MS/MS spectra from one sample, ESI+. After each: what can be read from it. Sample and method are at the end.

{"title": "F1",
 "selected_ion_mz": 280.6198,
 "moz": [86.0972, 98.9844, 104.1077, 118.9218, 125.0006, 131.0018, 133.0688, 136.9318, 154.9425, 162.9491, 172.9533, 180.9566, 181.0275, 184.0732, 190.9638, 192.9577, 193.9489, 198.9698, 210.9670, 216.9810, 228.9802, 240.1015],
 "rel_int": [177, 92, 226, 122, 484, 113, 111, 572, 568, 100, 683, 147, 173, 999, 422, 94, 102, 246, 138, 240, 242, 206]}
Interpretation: Reads as inorganic or metal-containing ion. This scan alone may not settle the call. (p = 0.73). Elutes at 6.1 min.

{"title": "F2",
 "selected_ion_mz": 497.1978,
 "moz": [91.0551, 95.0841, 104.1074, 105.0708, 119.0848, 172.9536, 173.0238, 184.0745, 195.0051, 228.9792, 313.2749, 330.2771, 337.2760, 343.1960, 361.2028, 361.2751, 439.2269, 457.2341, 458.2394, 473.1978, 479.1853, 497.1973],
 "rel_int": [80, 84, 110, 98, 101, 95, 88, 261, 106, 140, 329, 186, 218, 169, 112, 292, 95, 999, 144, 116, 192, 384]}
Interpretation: Not annotated. Elutes at 6.2 min.

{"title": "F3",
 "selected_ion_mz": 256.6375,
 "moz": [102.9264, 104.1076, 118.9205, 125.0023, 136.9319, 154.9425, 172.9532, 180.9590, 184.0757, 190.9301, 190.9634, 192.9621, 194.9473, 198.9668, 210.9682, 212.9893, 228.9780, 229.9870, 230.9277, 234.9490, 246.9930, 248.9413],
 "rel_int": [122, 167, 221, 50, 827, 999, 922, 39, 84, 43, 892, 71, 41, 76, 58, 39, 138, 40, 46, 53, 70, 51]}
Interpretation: Reads as inorganic or metal-containing ion. (p = 0.80). Elutes at 6.6 min.

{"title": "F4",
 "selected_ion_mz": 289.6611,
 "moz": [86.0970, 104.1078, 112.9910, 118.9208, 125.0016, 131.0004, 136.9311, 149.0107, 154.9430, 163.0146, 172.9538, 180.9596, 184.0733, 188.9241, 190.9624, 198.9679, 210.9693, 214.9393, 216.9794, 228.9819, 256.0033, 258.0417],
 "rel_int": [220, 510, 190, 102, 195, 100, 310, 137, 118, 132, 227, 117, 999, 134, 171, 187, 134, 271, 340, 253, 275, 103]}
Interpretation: Unassigned. Elutes at 6.6 min.

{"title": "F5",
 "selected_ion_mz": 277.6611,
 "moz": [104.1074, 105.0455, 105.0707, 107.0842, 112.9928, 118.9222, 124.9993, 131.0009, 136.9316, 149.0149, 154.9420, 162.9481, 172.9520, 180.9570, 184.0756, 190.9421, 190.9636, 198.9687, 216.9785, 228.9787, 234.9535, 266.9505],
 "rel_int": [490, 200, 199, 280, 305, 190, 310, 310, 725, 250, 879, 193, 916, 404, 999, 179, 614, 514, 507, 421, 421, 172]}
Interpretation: Reads as inorganic or metal-containing ion. (p = 0.80). Elutes at 6.7 min.

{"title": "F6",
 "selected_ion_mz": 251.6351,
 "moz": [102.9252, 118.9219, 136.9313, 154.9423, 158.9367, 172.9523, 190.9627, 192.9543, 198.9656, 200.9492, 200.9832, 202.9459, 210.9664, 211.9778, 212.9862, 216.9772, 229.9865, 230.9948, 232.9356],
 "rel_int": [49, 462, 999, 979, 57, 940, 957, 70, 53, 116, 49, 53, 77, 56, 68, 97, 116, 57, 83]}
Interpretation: Reads as inorganic or metal-containing ion. (p = 0.80). Elutes at 6.8 min.

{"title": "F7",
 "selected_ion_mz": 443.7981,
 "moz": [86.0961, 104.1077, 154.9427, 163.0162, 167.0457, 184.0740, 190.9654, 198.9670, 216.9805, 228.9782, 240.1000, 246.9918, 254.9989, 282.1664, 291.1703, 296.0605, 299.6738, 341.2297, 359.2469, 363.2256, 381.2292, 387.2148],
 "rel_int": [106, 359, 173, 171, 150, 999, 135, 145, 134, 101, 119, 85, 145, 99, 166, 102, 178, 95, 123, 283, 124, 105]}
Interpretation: Unknown. Elutes at 7.1 min.

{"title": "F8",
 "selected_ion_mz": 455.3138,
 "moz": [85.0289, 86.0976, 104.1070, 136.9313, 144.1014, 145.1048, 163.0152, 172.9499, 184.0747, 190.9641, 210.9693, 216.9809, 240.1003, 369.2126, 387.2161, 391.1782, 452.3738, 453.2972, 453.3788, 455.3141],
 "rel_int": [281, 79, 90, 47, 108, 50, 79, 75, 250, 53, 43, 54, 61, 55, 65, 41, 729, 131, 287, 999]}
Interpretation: Not annotated. Elutes at 7.2 min.

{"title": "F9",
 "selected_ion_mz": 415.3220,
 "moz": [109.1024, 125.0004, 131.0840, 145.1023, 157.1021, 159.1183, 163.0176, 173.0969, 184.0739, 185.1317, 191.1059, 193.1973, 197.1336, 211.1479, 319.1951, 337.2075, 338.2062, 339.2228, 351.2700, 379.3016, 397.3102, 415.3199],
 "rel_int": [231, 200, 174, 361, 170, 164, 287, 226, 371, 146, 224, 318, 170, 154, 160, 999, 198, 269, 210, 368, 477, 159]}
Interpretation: Losses from the precursor: 2 H2O to 379.3016. Elutes at 7.6 min.

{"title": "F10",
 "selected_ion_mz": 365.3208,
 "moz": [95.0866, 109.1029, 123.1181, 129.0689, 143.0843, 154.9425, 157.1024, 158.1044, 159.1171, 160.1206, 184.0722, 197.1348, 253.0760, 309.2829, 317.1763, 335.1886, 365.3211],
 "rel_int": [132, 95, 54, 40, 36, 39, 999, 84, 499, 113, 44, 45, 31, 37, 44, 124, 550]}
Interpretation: Formula candidates: C27H41+, score 0.48. Elutes at 7.7 min.

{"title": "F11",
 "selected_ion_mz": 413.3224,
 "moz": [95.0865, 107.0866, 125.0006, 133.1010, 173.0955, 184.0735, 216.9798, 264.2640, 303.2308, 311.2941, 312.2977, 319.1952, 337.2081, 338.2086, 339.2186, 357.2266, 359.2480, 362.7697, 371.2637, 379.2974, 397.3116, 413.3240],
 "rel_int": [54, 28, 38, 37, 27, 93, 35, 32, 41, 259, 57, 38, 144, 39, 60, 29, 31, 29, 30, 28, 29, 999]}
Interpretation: No confident match or formula. Elutes at 8.0 min.

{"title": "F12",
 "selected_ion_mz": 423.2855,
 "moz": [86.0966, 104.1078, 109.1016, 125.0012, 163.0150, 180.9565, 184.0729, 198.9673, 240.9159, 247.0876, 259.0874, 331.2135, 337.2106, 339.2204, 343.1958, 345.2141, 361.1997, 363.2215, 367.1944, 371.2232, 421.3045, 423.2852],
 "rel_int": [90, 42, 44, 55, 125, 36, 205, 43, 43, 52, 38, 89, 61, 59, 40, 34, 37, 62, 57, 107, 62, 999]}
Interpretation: Formula candidates: C23H39N2O5+, score 0.09. Elutes at 8.2 min.

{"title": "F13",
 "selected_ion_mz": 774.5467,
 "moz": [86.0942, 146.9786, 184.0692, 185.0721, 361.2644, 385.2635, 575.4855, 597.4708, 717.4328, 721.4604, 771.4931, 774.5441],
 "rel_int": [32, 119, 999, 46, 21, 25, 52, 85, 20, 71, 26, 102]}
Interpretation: Ion formula probably C45H77NO7P+. This scan alone may not settle the call. Elutes at 9.7 min.

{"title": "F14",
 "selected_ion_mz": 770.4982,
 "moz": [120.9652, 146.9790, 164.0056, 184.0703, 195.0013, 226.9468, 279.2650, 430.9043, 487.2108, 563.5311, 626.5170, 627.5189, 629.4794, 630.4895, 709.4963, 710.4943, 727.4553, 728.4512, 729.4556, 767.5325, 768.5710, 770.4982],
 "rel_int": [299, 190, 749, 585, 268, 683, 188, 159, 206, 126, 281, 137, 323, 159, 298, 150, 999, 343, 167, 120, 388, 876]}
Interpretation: Losses from the precursor: C3H6 to 728.4512, C2H8NO4P to 629.4794. Elutes at 11.0 min.

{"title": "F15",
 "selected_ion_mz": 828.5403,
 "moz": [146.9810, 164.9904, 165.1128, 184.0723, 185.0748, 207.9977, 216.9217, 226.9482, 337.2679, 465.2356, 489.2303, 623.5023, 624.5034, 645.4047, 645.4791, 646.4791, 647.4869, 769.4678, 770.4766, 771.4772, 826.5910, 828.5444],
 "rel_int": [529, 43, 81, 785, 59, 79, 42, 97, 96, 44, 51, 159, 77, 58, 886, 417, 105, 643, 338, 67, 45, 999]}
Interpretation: Losses from the precursor: C3H9N to 769.4678. Elutes at 11.5 min.

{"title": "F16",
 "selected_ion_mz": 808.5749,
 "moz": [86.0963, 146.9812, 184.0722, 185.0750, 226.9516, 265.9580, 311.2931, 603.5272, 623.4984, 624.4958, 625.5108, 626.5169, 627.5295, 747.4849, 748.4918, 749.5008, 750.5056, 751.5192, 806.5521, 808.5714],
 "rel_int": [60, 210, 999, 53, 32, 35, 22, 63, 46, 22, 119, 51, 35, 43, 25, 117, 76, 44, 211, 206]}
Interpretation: Losses from the precursor: C3H9N to 749.5008. Elutes at 11.6 min.

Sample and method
Source: Mus musculus
MS platform: impact
Preparation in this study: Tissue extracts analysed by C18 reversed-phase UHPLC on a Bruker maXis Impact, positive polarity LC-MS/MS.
Sample metadata: material: uterus; method: C18 RP-UHPLC positive maXis Impact; treatment: GBS colonization
Accession: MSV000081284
